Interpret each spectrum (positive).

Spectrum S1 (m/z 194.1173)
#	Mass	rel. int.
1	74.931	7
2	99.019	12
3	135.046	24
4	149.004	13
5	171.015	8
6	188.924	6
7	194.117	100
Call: Ion formula probably C11H16NO2+. This scan alone may not settle the call. Observed at 356 s.

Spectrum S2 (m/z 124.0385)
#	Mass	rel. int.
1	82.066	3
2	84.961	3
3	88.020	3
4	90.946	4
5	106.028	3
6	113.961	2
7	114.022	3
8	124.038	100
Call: Composition C6H6NO2+; not identified further. This scan alone may not settle the call. Observed at 358 s.

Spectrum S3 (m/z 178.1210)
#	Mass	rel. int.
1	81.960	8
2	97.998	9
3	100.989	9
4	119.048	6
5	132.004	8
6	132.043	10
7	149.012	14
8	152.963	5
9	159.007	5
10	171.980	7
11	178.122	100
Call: Composition C11H16NO+; not identified further. This scan alone may not settle the call. Observed at 360 s.

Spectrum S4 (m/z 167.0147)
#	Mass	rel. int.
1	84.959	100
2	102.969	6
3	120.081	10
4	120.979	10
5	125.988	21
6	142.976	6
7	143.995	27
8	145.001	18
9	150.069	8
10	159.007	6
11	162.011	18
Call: Likely manganese adduct ion: MnC6H10NO+. Observed at 361 s.

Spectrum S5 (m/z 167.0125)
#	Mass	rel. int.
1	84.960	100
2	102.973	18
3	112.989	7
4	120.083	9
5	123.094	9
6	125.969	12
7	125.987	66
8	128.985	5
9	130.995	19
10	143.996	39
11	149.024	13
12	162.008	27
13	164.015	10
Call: Likely inorganic or metal-containing ion. Observed at 363 s.

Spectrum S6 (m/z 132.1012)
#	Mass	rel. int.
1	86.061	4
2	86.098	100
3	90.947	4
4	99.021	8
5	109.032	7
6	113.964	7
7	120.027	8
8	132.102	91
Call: Ion C6H14NO2+, likely [M+H]+ of C6H13NO2; structure open. Class: Carboxylic acids and derivatives. This scan alone may not settle the call. Observed at 366 s.
Fragment ions: 86.061 C4H8NO+ (loss of C2H6O) | 86.098 C5H12N+ (loss of CH2O2) | 132.102 C6H14NO2+ (precursor)
Possible structures for C6H13NO2 [M+H]+ (probability): Isoleucine, CCC(C)C(N)C(=O)O 0.25 | Leucine, CC(C)CC(N)C(=O)O 0.04 | other 0.71

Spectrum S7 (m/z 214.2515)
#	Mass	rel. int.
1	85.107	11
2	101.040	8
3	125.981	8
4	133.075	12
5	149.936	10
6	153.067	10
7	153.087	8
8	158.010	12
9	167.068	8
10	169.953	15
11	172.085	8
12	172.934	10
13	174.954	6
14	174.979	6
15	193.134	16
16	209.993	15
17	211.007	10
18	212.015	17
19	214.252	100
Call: Ion formula probably C14H32N+. This scan alone may not settle the call. Much of the strong signal is not assigned to this ion. Observed at 369 s.

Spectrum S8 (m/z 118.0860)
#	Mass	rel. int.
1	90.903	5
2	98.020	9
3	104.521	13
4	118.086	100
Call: Ion formula probably C5H12NO2+. This scan alone may not settle the call. Observed at 384 s.

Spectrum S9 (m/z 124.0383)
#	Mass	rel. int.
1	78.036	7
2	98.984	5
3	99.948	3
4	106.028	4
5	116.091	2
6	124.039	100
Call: Composition C6H6NO2+; not identified further. This scan alone may not settle the call. Observed at 387 s.

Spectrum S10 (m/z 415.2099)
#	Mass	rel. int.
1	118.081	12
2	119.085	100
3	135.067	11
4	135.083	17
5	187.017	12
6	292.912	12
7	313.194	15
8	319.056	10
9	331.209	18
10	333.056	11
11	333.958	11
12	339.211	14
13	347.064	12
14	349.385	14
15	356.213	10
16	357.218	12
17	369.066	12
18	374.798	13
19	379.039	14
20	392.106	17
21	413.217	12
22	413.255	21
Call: Ion formula probably C24H31O6+. Much of the strong signal is not assigned to this ion. Observed at 390 s.

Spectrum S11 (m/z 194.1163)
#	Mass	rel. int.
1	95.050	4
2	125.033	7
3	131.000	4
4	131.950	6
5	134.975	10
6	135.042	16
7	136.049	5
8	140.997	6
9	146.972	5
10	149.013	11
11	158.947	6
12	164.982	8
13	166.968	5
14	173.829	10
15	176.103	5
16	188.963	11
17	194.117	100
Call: Ion formula probably C11H16NO2+. This scan alone may not settle the call. Observed at 392 s.

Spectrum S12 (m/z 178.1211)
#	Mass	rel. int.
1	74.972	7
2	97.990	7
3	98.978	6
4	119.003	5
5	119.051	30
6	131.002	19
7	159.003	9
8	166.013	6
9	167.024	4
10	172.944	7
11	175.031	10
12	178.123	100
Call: Ion formula probably C11H16NO+. This scan alone may not settle the call. Observed at 393 s.

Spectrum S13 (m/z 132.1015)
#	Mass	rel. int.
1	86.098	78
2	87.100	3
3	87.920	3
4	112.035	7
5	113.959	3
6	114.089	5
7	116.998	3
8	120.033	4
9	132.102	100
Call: Tentatively Leucine, CC(C)CC(N)C(=O)O or a related isomer (C6H13NO2, [M+H]+). Class: Carboxylic acids and derivatives. This scan alone may not settle the call. Observed at 394 s.
Fragment ions: 86.098 C5H12N+ (loss of CH2O2) | 114.089 C6H12NO+ (loss of H2O) | 132.102 C6H14NO2+ (precursor)
Possible structures for C6H13NO2 [M+H]+ (probability): Leucine, CC(C)CC(N)C(=O)O 0.56 | Isoleucine, CCC(C)C(N)C(=O)O 0.06 | other 0.38

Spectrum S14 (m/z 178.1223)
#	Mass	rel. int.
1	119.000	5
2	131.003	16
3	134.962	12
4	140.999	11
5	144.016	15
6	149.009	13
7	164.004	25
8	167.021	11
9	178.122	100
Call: Ion formula probably C11H16NO+. This scan alone may not settle the call. Observed at 414 s.

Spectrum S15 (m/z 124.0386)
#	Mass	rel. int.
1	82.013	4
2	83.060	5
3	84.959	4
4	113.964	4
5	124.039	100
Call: Ion formula probably C6H6NO2+. This scan alone may not settle the call. Observed at 422 s.

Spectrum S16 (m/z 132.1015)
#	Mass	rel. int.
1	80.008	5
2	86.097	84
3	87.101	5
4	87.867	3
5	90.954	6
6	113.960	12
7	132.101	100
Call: Tentatively Leucine, CC(C)CC(N)C(=O)O or a related isomer (C6H13NO2, [M+H]+). Class: Carboxylic acids and derivatives. Observed at 425 s.
Fragment ions: 86.097 C5H12N+ (loss of CH2O2) | 132.101 C6H14NO2+ (precursor)
Possible structures for C6H13NO2 [M+H]+ (probability): Leucine, CC(C)CC(N)C(=O)O 0.61 | Isoleucine, CCC(C)C(N)C(=O)O 0.07 | other 0.32

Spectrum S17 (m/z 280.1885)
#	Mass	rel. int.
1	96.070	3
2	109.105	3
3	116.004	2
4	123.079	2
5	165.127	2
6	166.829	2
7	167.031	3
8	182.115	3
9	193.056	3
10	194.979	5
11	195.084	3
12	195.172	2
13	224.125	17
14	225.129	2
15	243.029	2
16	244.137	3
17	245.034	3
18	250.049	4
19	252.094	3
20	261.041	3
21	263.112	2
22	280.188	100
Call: Ion formula probably C16H26NO3+. This scan alone may not settle the call. Observed at 441 s.

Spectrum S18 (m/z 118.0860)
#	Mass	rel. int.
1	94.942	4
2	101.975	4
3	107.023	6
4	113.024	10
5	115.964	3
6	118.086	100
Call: Ion formula probably C5H12NO2+. Observed at 452 s.

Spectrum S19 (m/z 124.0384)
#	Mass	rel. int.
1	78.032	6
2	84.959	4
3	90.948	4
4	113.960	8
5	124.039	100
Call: Composition C6H6NO2+; not identified further. This scan alone may not settle the call. Observed at 454 s.

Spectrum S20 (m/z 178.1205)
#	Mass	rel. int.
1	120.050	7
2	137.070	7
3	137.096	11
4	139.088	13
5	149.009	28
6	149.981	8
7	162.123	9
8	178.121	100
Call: Composition C11H16NO+; not identified further. This scan alone may not settle the call. Observed at 457 s.

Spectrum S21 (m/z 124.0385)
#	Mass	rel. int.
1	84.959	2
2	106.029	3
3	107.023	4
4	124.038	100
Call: Ion formula probably C6H6NO2+. This scan alone may not settle the call. Observed at 487 s.

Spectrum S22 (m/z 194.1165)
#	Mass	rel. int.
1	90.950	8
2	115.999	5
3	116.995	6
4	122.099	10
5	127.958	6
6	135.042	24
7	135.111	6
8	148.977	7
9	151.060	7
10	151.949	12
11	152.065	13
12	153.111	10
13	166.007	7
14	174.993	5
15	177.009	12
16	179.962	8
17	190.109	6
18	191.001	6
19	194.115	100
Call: Precursor loses C3H9N to 135.042. Observed at 489 s.

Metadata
MS platform: maXis
Run type: blank
Data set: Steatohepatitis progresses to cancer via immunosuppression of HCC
